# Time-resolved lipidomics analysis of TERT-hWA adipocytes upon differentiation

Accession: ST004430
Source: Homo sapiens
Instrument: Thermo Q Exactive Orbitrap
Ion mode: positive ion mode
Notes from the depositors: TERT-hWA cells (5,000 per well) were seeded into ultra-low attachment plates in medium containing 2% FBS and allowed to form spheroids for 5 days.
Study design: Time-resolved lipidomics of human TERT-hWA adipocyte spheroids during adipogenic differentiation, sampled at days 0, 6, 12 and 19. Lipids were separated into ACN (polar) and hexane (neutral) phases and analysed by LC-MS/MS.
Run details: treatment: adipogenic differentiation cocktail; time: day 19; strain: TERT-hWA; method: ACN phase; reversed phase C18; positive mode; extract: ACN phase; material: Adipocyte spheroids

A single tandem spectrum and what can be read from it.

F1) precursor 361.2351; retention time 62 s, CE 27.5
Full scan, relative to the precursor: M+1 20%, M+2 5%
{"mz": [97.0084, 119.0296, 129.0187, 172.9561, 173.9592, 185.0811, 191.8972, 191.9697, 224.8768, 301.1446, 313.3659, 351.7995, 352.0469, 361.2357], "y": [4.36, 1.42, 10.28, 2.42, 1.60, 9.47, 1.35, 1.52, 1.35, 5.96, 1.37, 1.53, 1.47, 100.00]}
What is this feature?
Best ion formula, uncertain: C20H34NaO4+. This ion alone may not settle the call.
